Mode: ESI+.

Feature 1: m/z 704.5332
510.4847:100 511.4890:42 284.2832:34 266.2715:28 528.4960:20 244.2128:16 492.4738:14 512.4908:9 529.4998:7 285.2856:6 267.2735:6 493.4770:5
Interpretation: Best ion formula, uncertain: C38H74NO10+. This ion alone may not settle the call. Observed at 6.7 min.

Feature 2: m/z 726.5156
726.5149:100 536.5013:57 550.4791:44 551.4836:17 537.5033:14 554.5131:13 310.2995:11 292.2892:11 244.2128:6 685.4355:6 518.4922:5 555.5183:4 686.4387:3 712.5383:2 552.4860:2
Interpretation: C38H73NNaO10+; most likely C38H73NO10 as [M+Na]+. No structure assigned. This scan alone may not settle the call. Observed at 6.7 min.
Assigned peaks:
  536.5013 = C32H67NNaO3+
  550.4791 = C32H65NNaO4+
  554.5131 = C34H68NO4+
  726.5149 = C38H73NNaO10+ (precursor)
Candidates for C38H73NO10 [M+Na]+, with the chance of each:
  0.21 Alpha-Galactouronosylceramide II, CCCCCCCCCCCCCCCC(O)C(COC1OC(C(=O)O)C(O)C(O)C1O)NC(=O)C(O)CCCCCCCCCCCC
  0.04 CCCCCCCCCCCCCCC(O)C(O)C(COC1OC(C(=O)O)C(O)C(O)C1O)NC(=O)CCCCCCCCCCCCC (in silico)
  0.75 none of these

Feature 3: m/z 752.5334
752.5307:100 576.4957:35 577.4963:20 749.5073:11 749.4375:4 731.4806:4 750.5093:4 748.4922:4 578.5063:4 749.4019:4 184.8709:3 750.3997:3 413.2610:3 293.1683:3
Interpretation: Ranked ion formulas (unconfirmed): C42H74NO10+ 0.16. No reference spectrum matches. Observed at 6.8 min.

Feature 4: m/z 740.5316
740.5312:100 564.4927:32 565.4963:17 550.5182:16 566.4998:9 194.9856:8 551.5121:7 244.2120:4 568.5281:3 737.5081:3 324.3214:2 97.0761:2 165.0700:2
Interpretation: Best ion formula, uncertain: C39H75NNaO10+. This ion alone may not settle the call. Observed at 6.8 min.

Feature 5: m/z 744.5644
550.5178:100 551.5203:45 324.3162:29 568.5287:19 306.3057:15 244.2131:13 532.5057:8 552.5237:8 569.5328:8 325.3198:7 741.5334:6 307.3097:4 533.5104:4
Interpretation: Best ion formula, uncertain: C41H78NO10+. The call may need more than this one scan. Observed at 6.9 min.
Assigned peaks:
  550.5178 = C35H68NO3+
  568.5287 = C35H70NO4+
Candidates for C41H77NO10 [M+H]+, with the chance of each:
  0.27 CCCCCCCCCCCCC(O)C(=O)NC(COC1OC(C(=O)O)C(O)C(O)C1O)C(O)CCCCCCCCCC1CC1CCCCCC
  0.73 none of these

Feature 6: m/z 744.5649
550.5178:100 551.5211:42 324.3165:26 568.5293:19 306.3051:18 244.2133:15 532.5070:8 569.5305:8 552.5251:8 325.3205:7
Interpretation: Best ion formula, uncertain: C41H78NO10+. Observed at 6.9 min.
Assigned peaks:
  532.5070 = C35H66NO2+
  550.5178 = C35H68NO3+
  568.5293 = C35H70NO4+

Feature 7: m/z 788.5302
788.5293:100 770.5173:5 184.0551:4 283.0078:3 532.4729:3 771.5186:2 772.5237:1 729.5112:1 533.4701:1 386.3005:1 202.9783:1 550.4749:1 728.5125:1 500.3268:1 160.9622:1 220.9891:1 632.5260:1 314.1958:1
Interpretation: Mass differences fit H2O to 770.5173. No formula scored well. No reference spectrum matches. Observed at 6.9 min.

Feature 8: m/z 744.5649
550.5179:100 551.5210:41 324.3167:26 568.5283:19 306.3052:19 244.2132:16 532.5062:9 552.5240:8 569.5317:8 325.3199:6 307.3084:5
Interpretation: Best ion formula, uncertain: C41H78NO10+. Observed at 6.9 min.
Assigned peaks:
  550.5179 = C35H68NO3+
  568.5283 = C35H70NO4+

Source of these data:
Species named by the depositors: Skin microbe isolates
Instrument: impact HD
Study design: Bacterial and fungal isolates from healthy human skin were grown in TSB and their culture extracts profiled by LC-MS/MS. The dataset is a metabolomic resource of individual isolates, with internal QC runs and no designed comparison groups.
Material: culture extract of skin isolate
Medium: TSB
Extract: SPE HLB, 100% MeOH elution
Setting: human skin isolate
Project: Human Skin Microbiome Isolates
